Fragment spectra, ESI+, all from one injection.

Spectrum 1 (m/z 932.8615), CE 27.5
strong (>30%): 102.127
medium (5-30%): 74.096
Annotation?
Tentative composition C59H114NO6+. Estimated probability 0.80.

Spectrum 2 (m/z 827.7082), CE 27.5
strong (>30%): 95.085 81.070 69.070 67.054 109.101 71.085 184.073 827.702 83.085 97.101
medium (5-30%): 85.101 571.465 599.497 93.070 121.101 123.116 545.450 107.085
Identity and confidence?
Small ions: 123.116 C9H15+, 121.101 C9H13+, 109.101 C8H13+, 107.085 C8H11+, 97.101 C7H13+, 95.085 C7H11+, 93.070 C7H9+, 85.101 C6H13+, 83.085 C6H11+, 81.070 C6H9+, 71.085 C5H11+, 69.070 C5H9+, 67.054 C5H7+.

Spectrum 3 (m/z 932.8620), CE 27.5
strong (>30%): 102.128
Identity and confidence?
Tentative composition C59H114NO6+. Estimated probability 0.82.

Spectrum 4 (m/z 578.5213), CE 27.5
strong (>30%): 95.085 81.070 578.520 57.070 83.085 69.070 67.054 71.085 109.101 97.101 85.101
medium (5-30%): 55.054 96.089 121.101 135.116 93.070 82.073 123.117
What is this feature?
Small ions: 135.116 C10H15+, 123.117 C9H15+, 121.101 C9H13+, 109.101 C8H13+, 97.101 C7H13+, 95.085 C7H11+, 93.070 C7H9+, 85.101 C6H13+, 83.085 C6H11+, 81.070 C6H9+, 71.085 C5H11+, 69.070 C5H9+, 67.054 C5H7+, 57.070 C4H9+, 55.054 C4H7+.

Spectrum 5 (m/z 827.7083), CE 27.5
strong (>30%): 95.085 [C7H11+] 81.070 [C6H9+] 71.085 [C5H11+] 827.707 [precursor] 69.070 [C5H9+] 67.054 [C5H7+] 109.101 [C8H13+] 83.085 [C6H11+] 97.101 [C7H13+]
medium (5-30%): 571.468 [C35H64NaO4+] 85.101 [C6H13+] 599.502 [C37H68NaO4+] 184.073 123.117 [C9H15+] 93.070 [C7H9+] 545.453 [C33H62NaO4+] 523.471 [C33H63O4+] 121.101 [C9H13+]
Best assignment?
Ion C51H96NaO6+, likely [M+Na]+ of C51H96O6; structure open. Class: Glycerolipids. Estimated probability 0.89.

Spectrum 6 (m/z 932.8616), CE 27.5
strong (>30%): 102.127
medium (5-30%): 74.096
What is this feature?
Tentative composition C59H114NO6+. Estimated probability 0.80.

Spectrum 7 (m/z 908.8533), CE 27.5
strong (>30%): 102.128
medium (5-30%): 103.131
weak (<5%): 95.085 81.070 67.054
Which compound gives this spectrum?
Tentative composition C57H112NO6+. The selected precursor is its M+2 isotope peak. Estimated probability 0.75.

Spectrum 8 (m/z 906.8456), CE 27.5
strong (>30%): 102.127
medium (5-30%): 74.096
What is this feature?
Tentative composition C57H112NO6+. Class: Glycerolipids. Estimated probability 0.84.

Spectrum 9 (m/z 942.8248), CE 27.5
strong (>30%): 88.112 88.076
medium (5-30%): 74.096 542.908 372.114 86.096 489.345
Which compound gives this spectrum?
Small ions: 88.112 C5H14N+, 88.076 C4H10NO+, 86.096 C5H12N+, 74.096 C4H12N+. Often a marker: 86.096 (leucine or isoleucine immonium); isomers are possible.

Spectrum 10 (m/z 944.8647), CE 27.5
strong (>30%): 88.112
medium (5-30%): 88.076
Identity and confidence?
Tentative composition C60H114NO6+. This scan alone may not settle the call. Estimated probability 0.72.

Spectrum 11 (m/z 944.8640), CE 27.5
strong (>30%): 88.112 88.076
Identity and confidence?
Tentative composition C60H114NO6+. This scan alone may not settle the call. Estimated probability 0.80.

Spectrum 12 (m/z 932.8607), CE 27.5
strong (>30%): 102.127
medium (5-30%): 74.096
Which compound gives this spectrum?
Tentative composition C59H114NO6+. This scan alone may not settle the call. Estimated probability 0.78.

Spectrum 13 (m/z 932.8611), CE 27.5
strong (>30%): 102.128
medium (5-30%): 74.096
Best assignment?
Tentative composition C59H114NO6+. This scan alone may not settle the call. Estimated probability 0.79.

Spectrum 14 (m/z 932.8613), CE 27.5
strong (>30%): 102.128
medium (5-30%): 74.096
weak (<5%): 88.112 95.085 [C7H11+] 81.070
What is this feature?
Tentative composition C59H114NO6+. Estimated probability 0.80.

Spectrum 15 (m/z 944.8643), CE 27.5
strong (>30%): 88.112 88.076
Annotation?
Tentative composition C60H114NO6+. Estimated probability 0.82.

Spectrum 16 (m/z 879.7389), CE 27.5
strong (>30%): 81.070 [C6H9+] 95.085 [C7H11+] 74.096 102.128 67.054 [C5H7+] 879.729 [precursor] 83.085 [C6H11+] 69.070 [C5H9+] 109.101 [C8H13+] 97.101 [C7H13+]
medium (5-30%): 71.085 [C5H11+] 93.070 [C7H9+] 597.485 79.054 [C6H7+] 599.497 625.125 521.744 665.357
Identity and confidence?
Tentative composition C55H100NaO6+.

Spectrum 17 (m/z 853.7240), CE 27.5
strong (>30%): 81.070 [C6H9+] 95.085 [C7H11+] 67.054 [C5H7+] 109.101 [C8H13+] 853.719 [precursor] 597.485 [C37H66NaO4+] 83.085 [C6H11+] 71.085 [C5H11+] 85.101 [C6H13+]
medium (5-30%): 123.117 [C9H15+] 576.482 79.054 [C6H7+] 69.070 [C5H9+] 103.997 120.961 81.074
What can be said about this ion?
Ion C53H98NaO6+, likely [M+Na]+ of C53H98O6; structure open. Estimated probability 0.72.

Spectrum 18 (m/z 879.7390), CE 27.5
strong (>30%): 95.085 [C7H11+] 67.054 [C5H7+] 81.070 [C6H9+] 879.730 [precursor] 74.096 69.070 [C5H9+] 102.128 109.101 [C8H13+] 71.085 [C5H11+]
medium (5-30%): 83.085 [C6H11+] 123.116 [C9H15+] 597.479 121.101 [C9H13+] 93.070 [C7H9+] 135.117 [C10H15+] 599.494 97.101 [C7H13+] 623.495
Which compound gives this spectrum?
Tentative composition C55H100NaO6+.

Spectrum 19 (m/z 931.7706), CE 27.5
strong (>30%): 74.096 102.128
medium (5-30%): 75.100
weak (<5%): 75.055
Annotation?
Tentative composition C59H104NaO6+. This scan alone may not settle the call. Much of the strong signal is not assigned to this ion.

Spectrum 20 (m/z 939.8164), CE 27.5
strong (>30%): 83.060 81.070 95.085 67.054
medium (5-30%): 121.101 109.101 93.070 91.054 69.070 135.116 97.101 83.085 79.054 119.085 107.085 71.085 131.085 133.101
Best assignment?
Tentative composition C60H108NO6+. The selected precursor is its M+1 isotope peak. Estimated probability 0.86.

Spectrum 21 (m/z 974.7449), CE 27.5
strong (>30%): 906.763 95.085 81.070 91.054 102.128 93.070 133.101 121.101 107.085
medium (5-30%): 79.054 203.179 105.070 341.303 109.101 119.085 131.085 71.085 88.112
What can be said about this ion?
Small ions: 133.101 C10H13+, 131.085 C10H11+, 121.101 C9H13+, 119.085 C9H11+, 109.101 C8H13+, 107.085 C8H11+, 105.070 C8H9+, 102.128 C6H16N+, 95.085 C7H11+, 93.070 C7H9+, 91.054 C7H7+, 88.112 C5H14N+, 81.070 C6H9+, 79.054 C6H7+, 71.085 C5H11+. Often a marker: 91.054 (benzyl or tropylium); isomers are possible.

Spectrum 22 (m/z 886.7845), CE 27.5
strong (>30%): 264.268 [C18H34N+]
medium (5-30%): 81.070 [C6H9+] 95.085 [C7H11+] 67.054 [C5H7+] 565.519 [C36H69O4+] 109.101 [C8H13+] 203.179 [C15H23+] 93.070 [C7H9+] 91.054 [C7H7+] 71.085 [C5H11+] 83.085 [C6H11+] 79.054 [C6H7+] 119.085 [C9H11+] 121.101 [C9H13+] 105.070 [C8H9+] 313.273 [C19H37O3+] 69.070 [C5H9+] 85.101 [C6H13+]
What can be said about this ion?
Ion formula C56H104NO6+; adduct and structure open. This scan alone may not settle the call. Estimated probability 0.96.

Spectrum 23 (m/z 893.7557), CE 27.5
strong (>30%): 74.096 81.070 [C6H9+] 95.085 [C7H11+] 67.054 [C5H7+] 69.070 [C5H9+] 109.101 [C8H13+] 83.085 [C6H11+]
medium (5-30%): 88.112 97.101 [C7H13+] 578.517 893.750 [precursor]
Identity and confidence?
Ion formula C56H102NaO6+; adduct and structure open. This ion alone may not settle the call. Estimated probability 0.98.

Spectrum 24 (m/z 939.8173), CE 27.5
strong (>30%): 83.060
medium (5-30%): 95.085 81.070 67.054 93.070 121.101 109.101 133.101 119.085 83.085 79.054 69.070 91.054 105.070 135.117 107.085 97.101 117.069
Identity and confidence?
Tentative composition C60H108NO6+. The selected precursor is its M+1 isotope peak. Estimated probability 0.86.

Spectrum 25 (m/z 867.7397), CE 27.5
strong (>30%): 95.085 [C7H11+] 81.070 [C6H9+] 69.070 [C5H9+] 109.101 [C8H13+] 83.085 [C6H11+] 867.743 [precursor] 67.054 [C5H7+] 71.085 [C5H11+] 97.101 [C7H13+] 93.070 [C7H9+] 121.101 [C9H13+] 264.268
medium (5-30%): 85.101 [C6H13+] 135.117 [C10H15+] 585.482
Best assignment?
Ion C54H100NaO6+, likely [M+Na]+ of C54H100O6; structure open. Class: Glycerolipids. Estimated probability 0.86.
